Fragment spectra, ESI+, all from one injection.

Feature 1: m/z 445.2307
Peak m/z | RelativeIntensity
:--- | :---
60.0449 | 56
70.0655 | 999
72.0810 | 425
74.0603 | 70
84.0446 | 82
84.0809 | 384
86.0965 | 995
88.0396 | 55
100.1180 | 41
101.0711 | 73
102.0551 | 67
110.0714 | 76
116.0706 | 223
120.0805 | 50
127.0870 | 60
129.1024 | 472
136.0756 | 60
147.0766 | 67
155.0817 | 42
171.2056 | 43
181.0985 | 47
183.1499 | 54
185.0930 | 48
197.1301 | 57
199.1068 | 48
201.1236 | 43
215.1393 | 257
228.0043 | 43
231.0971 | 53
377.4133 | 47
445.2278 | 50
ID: Tentative composition C19H33N4O8+. Another ion of the same compound would help confirm this. Retention 0.8 min.
Assigned peaks: 60.0449 C2H6NO+; 70.0655 C4H8N+; 72.0810 C4H10N+; 74.0603 C3H8NO+; 84.0446 C4H6NO+; 84.0809 C5H10N+; 86.0965 C5H12N+; 88.0396 C3H6NO2+; 101.0711 C4H9N2O+; 102.0551 C4H8NO2+; 110.0714 C5H8N3+; 116.0706 C5H10NO2+; 120.0805 C8H10N+; 127.0870 C6H11N2O+; 129.1024 C6H13N2O+; 136.0756 C8H10NO+; 147.0766 C5H11N2O3+; 155.0817 C7H11N2O2+; 183.1499 C10H19N2O+; 185.0930 C8H13N2O3+; 201.1236 C9H17N2O3+; 215.1393 C10H19N2O3+; 231.0971 C9H15N2O5+; 445.2278 C19H33N4O8+ precursor

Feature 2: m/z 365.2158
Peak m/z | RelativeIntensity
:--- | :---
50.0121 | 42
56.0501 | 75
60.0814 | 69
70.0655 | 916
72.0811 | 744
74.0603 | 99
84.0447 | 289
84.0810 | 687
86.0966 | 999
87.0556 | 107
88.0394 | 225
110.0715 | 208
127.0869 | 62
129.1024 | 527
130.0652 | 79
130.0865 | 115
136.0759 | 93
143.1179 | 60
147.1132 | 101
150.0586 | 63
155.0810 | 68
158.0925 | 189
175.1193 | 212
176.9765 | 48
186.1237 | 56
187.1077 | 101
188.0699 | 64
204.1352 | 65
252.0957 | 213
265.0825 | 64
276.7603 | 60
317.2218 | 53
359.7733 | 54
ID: Fragments with one fitting formula: 158.0925 C6H12N3O2+, 147.1132 C6H15N2O2+, 143.1179 C7H15N2O+, 136.0759 C8H10NO+, 130.0865 C6H12NO2+, 130.0652 C9H8N+, 129.1024 C6H13N2O+, 127.0869 C6H11N2O+, 110.0715 C5H8N3+, 88.0394 C3H6NO2+, 87.0556 C3H7N2O+, 86.0966 C5H12N+, 84.0810 C5H10N+, 84.0447 C4H6NO+, 74.0603 C3H8NO+, 72.0811 C4H10N+, 70.0655 C4H8N+, 60.0814 C3H10N+, 56.0501 C3H6N+. Formula: undetermined. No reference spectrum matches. Retention 0.9 min.

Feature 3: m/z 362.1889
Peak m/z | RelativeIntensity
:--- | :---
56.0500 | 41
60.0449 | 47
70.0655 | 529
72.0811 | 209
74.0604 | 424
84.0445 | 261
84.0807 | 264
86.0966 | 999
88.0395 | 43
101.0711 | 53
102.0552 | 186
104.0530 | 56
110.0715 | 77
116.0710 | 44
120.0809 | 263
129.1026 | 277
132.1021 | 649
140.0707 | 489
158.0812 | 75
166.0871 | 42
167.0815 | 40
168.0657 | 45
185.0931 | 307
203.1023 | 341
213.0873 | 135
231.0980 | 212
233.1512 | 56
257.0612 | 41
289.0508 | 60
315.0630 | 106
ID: Fragments with one fitting formula: 158.0812 C7H12NO3+, 140.0707 C7H10NO2+, 132.1021 C6H14NO2+, 129.1026 C6H13N2O+, 120.0809 C8H10N+, 110.0715 C5H8N3+, 102.0552 C4H8NO2+, 101.0711 C4H9N2O+, 86.0966 C5H12N+, 84.0807 C5H10N+, 84.0445 C4H6NO+, 74.0604 C3H8NO+, 72.0811 C4H10N+, 70.0655 C4H8N+. Formula: undetermined. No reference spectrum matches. Retention 1.0 min.

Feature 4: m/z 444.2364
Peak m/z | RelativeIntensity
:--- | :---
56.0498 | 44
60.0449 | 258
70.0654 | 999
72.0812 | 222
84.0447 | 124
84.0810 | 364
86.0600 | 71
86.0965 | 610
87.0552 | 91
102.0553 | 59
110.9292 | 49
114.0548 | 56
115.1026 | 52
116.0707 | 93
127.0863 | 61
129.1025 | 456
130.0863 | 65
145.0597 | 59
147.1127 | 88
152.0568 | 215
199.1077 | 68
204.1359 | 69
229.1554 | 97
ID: Fragments with one fitting formula: 147.1127 C6H15N2O2+, 130.0863 C6H12NO2+, 129.1025 C6H13N2O+, 116.0707 C5H10NO2+, 114.0548 C5H8NO2+, 102.0553 C4H8NO2+, 87.0552 C3H7N2O+, 86.0965 C5H12N+, 86.0600 C4H8NO+, 84.0810 C5H10N+, 84.0447 C4H6NO+, 72.0812 C4H10N+, 70.0654 C4H8N+, 60.0449 C2H6NO+. Formula: undetermined. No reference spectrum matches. Retention 1.0 min.

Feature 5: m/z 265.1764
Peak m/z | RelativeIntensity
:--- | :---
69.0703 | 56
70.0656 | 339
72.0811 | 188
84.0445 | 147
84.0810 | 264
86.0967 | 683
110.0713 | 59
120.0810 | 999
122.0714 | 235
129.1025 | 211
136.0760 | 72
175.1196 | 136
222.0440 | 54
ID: Fragments with one fitting formula: 129.1025 C6H13N2O+, 122.0714 C6H8N3+, 110.0713 C5H8N3+, 86.0967 C5H12N+, 84.0810 C5H10N+, 72.0811 C4H10N+, 70.0656 C4H8N+, 69.0703 C5H9+. Formula: undetermined. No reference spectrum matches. Retention 1.4 min.

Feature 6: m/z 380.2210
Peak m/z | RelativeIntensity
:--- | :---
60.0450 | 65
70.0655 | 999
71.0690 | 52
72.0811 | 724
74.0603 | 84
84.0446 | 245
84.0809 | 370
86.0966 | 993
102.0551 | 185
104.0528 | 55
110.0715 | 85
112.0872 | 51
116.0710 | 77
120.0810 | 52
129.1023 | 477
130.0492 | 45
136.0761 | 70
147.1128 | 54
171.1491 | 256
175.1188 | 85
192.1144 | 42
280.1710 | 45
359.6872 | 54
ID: Fragments with one fitting formula: 147.1128 C6H15N2O2+, 136.0761 C8H10NO+, 129.1023 C6H13N2O+, 120.0810 C8H10N+, 116.0710 C5H10NO2+, 112.0872 C5H10N3+, 110.0715 C5H8N3+, 102.0551 C4H8NO2+, 86.0966 C5H12N+, 84.0809 C5H10N+, 84.0446 C4H6NO+, 74.0603 C3H8NO+, 72.0811 C4H10N+, 70.0655 C4H8N+, 60.0450 C2H6NO+. Ranked ion formulas (unconfirmed): C16H34N3O5S+, score 0.38. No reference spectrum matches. Retention 1.9 min.

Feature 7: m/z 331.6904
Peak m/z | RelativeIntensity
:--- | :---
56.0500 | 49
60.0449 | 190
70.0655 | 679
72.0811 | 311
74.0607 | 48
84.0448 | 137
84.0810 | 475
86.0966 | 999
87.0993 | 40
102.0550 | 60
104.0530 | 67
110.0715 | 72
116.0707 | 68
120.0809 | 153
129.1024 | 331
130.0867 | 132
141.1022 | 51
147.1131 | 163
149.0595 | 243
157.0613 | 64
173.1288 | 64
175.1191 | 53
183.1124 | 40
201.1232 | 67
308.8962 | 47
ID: Fragments with one fitting formula: 130.0867 C6H12NO2+, 129.1024 C6H13N2O+, 120.0809 C8H10N+, 116.0707 C5H10NO2+, 110.0715 C5H8N3+, 102.0550 C4H8NO2+, 86.0966 C5H12N+, 84.0810 C5H10N+, 84.0448 C4H6NO+, 72.0811 C4H10N+, 70.0655 C4H8N+, 60.0449 C2H6NO+. Formula: undetermined. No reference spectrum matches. Retention 1.9 min.

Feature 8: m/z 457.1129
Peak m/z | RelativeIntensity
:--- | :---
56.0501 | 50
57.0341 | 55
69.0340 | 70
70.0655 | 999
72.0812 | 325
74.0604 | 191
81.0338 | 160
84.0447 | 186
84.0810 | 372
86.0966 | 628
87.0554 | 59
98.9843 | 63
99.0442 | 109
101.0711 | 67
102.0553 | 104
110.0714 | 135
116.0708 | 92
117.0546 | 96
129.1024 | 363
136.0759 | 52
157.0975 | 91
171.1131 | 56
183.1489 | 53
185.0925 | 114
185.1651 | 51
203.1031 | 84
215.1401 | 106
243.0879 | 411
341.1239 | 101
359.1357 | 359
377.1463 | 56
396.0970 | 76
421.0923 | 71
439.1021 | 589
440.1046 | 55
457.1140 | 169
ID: Tentatively flavin mononucleotide, Cc1cc2nc3c(O)nc(=O)nc-3n(CC(O)C(O)C(O)COP(=O)(O)O)c2cc1C (C17H21N4O9P, [M+H]+). Likely class: Pteridines and derivatives. Retention 2.2 min.
Possible structures for C17H21N4O9P [M+H]+ (probability): flavin mononucleotide, Cc1cc2nc3c(O)nc(=O)nc-3n(CC(O)C(O)C(O)COP(=O)(O)O)c2cc1C 61%; Cc1cc2nc3c(=O)[nH]c(=O)nc-3n(CC(O)C(OP(=O)(O)O)C(O)CO)c2cc1C 14%; Cc1cc2nc3c(=O)[nH]c(=O)nc-3n(CC(O)C(O)C(CO)OP(=O)(O)O)c2cc1C 9%; Cc1ccc2c(nc3c(=O)[nH]c(=O)nc-3n2CC(O)C(O)C(O)COP(=O)(O)O)c1C 6%; Cc1cc2nc3c(=O)n(P(=O)(O)O)c(=O)nc-3n(CC(O)C(O)C(O)CO)c2cc1C 5%; not listed 5%
Assigned peaks: 56.0501 C3H6N+; 57.0341 C3H5O+; 69.0340 C4H5O+; 70.0655 C4H8N+; 72.0812 C4H10N+; 74.0604 C3H8NO+; 81.0338 C5H5O+; 84.0447 C4H6NO+; 84.0810 C5H10N+; 86.0966 C5H12N+; 87.0554 C3H7N2O+; 98.9843 H4O4P+; 99.0442 C5H7O2+; 101.0711 C4H9N2O+; 102.0553 C4H8NO2+; 110.0714 C5H8N3+; 116.0708 C5H10NO2+; 117.0546 C5H9O3+; 129.1024 C6H13N2O+; 136.0759 C8H10NO+; 157.0975 C7H13N2O2+; 171.1131 C8H15N2O2+; 185.0925 C8H13N2O3+; 203.1031 C8H15N2O4+; 243.0879 C12H11N4O2+; 359.1357 C17H19N4O5+ (H3PO4 lost); 377.1463 C17H21N4O6+ (HPO3 lost); 396.0970 C16H19N3O7P+ (CH3NO2 lost); 421.0923 C17H18N4O7P+ (2 H2O lost); 439.1021 C17H20N4O8P+ (H2O lost); 457.1140 C17H22N4O9P+ precursor

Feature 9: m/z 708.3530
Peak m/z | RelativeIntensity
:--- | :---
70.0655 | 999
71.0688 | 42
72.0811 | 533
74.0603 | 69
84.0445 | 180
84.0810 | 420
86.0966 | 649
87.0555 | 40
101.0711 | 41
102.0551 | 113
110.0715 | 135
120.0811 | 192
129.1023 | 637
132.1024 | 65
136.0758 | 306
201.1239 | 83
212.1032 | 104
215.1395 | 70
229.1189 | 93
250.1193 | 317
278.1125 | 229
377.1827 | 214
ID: Fragments with one fitting formula: 136.0758 C8H10NO+, 132.1024 C6H14NO2+, 129.1023 C6H13N2O+, 120.0811 C8H10N+, 110.0715 C5H8N3+, 102.0551 C4H8NO2+, 86.0966 C5H12N+, 84.0810 C5H10N+, 84.0445 C4H6NO+, 74.0603 C3H8NO+, 72.0811 C4H10N+, 70.0655 C4H8N+. Formula: undetermined. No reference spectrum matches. Retention 2.9 min.

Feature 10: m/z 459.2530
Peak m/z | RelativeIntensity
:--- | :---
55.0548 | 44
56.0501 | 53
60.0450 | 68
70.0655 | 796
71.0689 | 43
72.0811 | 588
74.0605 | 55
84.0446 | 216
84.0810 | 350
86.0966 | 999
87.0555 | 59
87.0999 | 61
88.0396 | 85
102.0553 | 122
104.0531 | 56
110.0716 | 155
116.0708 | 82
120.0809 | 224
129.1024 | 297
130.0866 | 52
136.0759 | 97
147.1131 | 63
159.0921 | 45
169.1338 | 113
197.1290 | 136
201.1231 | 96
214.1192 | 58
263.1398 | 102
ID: Ranked ion formulas (unconfirmed): C22H39N2O6S+, score 0.50. Top candidate: [M+H]+ of C22H38N2O6S. If C22H39N2O6S+: fragment formulas: 263.1398 C14H19N2O3+, 201.1231 C9H17N2O3+, 197.1290 C10H17N2O2+, 169.1338 C9H17N2O+, 159.0921 C10H11N2+, 147.1131 C6H15N2O2+, 136.0759 C8H10NO+, 130.0866 C6H12NO2+, 129.1024 C6H13N2O+, 120.0809 C8H10N+, 116.0708 C5H10NO2+, 104.0531 C4H10NS+, 102.0553 C4H8NO2+, 88.0396 C3H6NO2+, 87.0555 C3H7N2O+, 86.0966 C5H12N+, 84.0810 C5H10N+, 84.0446 C4H6NO+, 74.0605 C3H8NO+, 72.0811 C4H10N+, 70.0655 C4H8N+, 60.0450 C2H6NO+, 56.0501 C3H6N+, 55.0548 C4H7+. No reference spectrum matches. Retention 3.0 min.

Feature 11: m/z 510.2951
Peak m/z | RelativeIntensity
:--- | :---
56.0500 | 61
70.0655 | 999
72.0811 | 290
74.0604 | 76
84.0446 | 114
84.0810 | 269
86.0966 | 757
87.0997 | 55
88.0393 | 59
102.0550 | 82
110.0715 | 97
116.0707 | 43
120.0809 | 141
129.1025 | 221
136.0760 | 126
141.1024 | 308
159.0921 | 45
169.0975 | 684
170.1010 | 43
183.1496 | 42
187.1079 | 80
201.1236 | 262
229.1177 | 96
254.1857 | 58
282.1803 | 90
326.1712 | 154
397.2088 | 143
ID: Fragments with one fitting formula: 169.0975 C8H13N2O2+, 141.1024 C7H13N2O+, 136.0760 C8H10NO+, 129.1025 C6H13N2O+, 120.0809 C8H10N+, 110.0715 C5H8N3+, 102.0550 C4H8NO2+, 88.0393 C3H6NO2+, 86.0966 C5H12N+, 84.0810 C5H10N+, 84.0446 C4H6NO+, 74.0604 C3H8NO+, 72.0811 C4H10N+, 70.0655 C4H8N+, 56.0500 C3H6N+. Formula: undetermined. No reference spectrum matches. Retention 3.0 min.

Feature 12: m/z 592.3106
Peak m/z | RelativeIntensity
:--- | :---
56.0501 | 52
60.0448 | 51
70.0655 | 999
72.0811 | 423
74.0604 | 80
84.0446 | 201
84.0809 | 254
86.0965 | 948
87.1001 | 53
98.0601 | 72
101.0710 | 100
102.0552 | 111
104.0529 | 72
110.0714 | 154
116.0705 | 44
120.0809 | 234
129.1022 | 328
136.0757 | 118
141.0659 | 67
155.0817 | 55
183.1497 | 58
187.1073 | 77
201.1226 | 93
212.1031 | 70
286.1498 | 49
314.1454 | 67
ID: Fragments with one fitting formula: 155.0817 C7H11N2O2+, 141.0659 C6H9N2O2+, 136.0757 C8H10NO+, 129.1022 C6H13N2O+, 120.0809 C8H10N+, 110.0714 C5H8N3+, 102.0552 C4H8NO2+, 101.0710 C4H9N2O+, 98.0601 C5H8NO+, 86.0965 C5H12N+, 84.0809 C5H10N+, 84.0446 C4H6NO+, 74.0604 C3H8NO+, 72.0811 C4H10N+, 70.0655 C4H8N+, 60.0448 C2H6NO+, 56.0501 C3H6N+. Formula: undetermined. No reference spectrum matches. Retention 3.1 min.

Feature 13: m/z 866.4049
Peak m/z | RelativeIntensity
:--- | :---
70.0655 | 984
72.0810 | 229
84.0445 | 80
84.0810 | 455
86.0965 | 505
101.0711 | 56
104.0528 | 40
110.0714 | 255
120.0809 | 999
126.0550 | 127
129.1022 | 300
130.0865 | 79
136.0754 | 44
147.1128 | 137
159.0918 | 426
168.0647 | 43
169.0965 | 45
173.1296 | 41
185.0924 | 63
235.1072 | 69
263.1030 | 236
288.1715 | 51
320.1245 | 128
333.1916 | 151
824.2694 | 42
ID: Likely formula C41H55N9O12 ([M+H]+, ion C41H56N9O12+). Likely class: Polypeptides. Retention 3.2 min.
Possible structures for C41H55N9O12 [M+H]+ (probability): CC(=O)NC(C)C(=O)NC(Cc1ccccc1)C(=O)NC(CC(=O)O)C(=O)NCC(=O)NC(C(=O)NC(Cc1c[nH]c2ccccc12)C(=O)NC(CCCCN)C(=O)O)C(C)O (in silico) 12%; not listed 88%
Assigned peaks: 70.0655 C4H8N+; 72.0810 C4H10N+; 84.0445 C4H6NO+; 84.0810 C5H10N+; 86.0965 C5H12N+; 101.0711 C4H9N2O+; 110.0714 C5H8N3+; 120.0809 C8H10N+; 126.0550 C6H8NO2+; 129.1022 C6H13N2O+; 130.0865 C6H12NO2+; 136.0754 C8H10NO+; 147.1128 C6H15N2O2+; 159.0918 C10H11N2+; 169.0965 C8H13N2O2+; 173.1296 C8H17N2O2+; 185.0924 C8H13N2O3+; 235.1072 C12H15N2O3+; 263.1030 C13H15N2O4+; 288.1715 C16H22N3O2+

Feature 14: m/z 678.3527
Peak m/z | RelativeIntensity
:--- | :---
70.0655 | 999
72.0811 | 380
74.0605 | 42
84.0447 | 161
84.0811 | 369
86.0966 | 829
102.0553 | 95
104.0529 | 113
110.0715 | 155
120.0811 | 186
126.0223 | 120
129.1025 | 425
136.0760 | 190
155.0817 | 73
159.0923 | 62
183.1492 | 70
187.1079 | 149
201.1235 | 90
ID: Tentative composition C32H56NO12S+. This scan alone may not settle the call. Retention 3.4 min.
Assigned peaks: 70.0655 C4H8N+; 72.0811 C4H10N+; 74.0605 C3H8NO+; 84.0447 C4H6NO+; 84.0811 C5H10N+; 86.0966 C5H12N+; 102.0553 C4H8NO2+; 104.0529 C4H10NS+; 120.0811 C8H10N+; 126.0223 C2H8NO3S+; 136.0760 C8H10NO+

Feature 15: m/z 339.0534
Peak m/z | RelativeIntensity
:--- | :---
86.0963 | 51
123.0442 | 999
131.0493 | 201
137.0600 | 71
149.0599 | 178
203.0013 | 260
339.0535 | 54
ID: Likely formula C15H14O7S ([M+H]+, ion C15H15O7S+). Retention 3.5 min.
Possible structures for C15H14O7S [M+H]+ (probability): O=S(=O)(O)Oc1cc(C2CCc3ccc(O)cc3O2)ccc1O (in silico) 5%; O=S(=O)(O)Oc1cccc(C2Oc3cc(O)ccc3CC2O)c1 5%; O=S(=O)(O)Oc1ccc2c(c1)OC(c1ccc(O)c(O)c1)CC2 (in silico) 4%; not listed 86%
Assigned peaks: 123.0442 C7H7O2+; 131.0493 C9H7O+; 137.0600 C8H9O2+; 149.0599 C9H9O2+; 203.0013 C7H7O5S+; 339.0535 C15H15O7S+ precursor

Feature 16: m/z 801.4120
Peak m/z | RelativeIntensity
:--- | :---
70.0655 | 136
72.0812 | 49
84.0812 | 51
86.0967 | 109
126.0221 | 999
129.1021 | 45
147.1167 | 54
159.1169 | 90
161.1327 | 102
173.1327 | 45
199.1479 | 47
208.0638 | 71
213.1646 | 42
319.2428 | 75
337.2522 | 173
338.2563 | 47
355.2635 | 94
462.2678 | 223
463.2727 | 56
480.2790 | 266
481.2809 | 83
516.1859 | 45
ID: Fragments with one fitting formula: 161.1327 C12H17+, 159.1169 C12H15+, 147.1167 C11H15+, 86.0967 C5H12N+, 84.0812 C5H10N+, 70.0655 C4H8N+. Formula: undetermined. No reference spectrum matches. Retention 3.7 min.
